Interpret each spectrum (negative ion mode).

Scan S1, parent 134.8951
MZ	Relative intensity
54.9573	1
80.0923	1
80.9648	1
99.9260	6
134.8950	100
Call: Reads as inorganic or metal-containing ion. Elutes at 5.4 min. Energy setting: 40.

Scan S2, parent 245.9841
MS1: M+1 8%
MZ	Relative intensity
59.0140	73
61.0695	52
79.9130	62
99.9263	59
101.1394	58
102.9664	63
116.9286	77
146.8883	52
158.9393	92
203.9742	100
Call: Reads as inorganic or metal-containing ion. Elutes at 5.5 min. Energy setting: 40.

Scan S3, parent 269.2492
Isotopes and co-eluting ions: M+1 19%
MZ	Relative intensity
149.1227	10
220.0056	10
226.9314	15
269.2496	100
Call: The ion is C17H33O2-. Elutes at 5.5 min. Energy setting: 40.

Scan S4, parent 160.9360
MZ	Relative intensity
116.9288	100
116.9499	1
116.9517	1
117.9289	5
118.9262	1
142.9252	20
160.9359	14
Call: Reads as inorganic or metal-containing ion. Elutes at 5.5 min. Energy setting: 40.

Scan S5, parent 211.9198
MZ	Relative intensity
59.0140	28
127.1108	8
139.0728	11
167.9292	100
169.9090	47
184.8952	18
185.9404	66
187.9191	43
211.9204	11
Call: Reads as inorganic or metal-containing ion. The spectrum may be mixed. Elutes at 5.5 min. Energy setting: 40.

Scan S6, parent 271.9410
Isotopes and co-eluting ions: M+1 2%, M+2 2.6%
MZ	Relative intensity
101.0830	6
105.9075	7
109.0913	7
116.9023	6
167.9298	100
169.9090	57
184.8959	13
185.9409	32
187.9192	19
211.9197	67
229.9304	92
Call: Reads as inorganic or metal-containing ion. Elutes at 5.5 min. Energy setting: 40.

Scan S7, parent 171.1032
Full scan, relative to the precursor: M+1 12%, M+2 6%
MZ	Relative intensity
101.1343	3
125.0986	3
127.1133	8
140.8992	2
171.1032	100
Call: The ion is C9H15O3-. Elutes at 5.5 min. Energy setting: 40.

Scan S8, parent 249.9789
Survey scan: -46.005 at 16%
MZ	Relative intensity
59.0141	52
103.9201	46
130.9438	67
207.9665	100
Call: Reads as inorganic or metal-containing ion. Elutes at 5.5 min. Energy setting: 40.

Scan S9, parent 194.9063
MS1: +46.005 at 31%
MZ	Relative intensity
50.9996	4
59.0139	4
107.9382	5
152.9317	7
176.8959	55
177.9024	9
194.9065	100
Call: Reads as inorganic or metal-containing ion. Elutes at 5.6 min. Energy setting: 40.

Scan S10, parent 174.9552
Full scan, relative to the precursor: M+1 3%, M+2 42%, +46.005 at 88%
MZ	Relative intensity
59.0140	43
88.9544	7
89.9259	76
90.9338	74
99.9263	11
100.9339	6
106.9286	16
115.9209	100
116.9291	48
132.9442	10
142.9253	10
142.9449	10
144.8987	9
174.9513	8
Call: Reads as inorganic or metal-containing ion. Elutes at 5.6 min. Energy setting: 40.

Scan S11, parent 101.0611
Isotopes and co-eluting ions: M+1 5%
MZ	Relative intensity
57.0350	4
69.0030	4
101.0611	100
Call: Ion C5H9O2-, likely [M-H]- of C5H10O2; structure open. A better scan would help confirm this. Elutes at 5.6 min. Energy setting: 40.
Possible structures for C5H10O2 [M-H]- (probability): isovalerate, CC(C)CC(=O)O (0.29) | 2-methylbutanoate, CCC(C)C(=O)O (0.09) | other (0.62)
Annotated peaks: m/z 57.0350 C3H5O- loss of C2H4O | m/z 101.0611 precursor

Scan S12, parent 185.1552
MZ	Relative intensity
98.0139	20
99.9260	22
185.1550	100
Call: The ion is C11H21O2-. A better scan would help confirm this. The spectrum may be mixed. Elutes at 5.6 min. Energy setting: 40.

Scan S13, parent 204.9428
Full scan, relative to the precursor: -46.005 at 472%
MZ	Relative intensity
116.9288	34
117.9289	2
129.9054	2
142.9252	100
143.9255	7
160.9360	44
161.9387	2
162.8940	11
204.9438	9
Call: Reads as inorganic or metal-containing ion. Elutes at 5.6 min. Energy setting: 40.

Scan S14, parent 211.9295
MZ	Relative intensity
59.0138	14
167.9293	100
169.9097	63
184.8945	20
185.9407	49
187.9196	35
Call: Reads as inorganic or metal-containing ion. The spectrum may be mixed. Elutes at 5.6 min. Energy setting: 40.

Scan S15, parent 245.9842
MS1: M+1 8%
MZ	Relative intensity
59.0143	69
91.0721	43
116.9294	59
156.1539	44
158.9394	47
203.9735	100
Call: Reads as inorganic or metal-containing ion. Elutes at 5.6 min. Energy setting: 40.

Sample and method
Acquired on: Thermo Q Exactive HF hybrid Orbitrap
Preparation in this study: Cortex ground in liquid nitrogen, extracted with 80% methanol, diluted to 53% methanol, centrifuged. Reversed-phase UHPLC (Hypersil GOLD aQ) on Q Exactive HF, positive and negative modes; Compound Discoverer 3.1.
Run type: pooled QC
Sample: chromatography: Reversed phase; Thermo Hypersil GOLD aQ (100 x 2.1mm,1.9um); material: Brain cortex
Title: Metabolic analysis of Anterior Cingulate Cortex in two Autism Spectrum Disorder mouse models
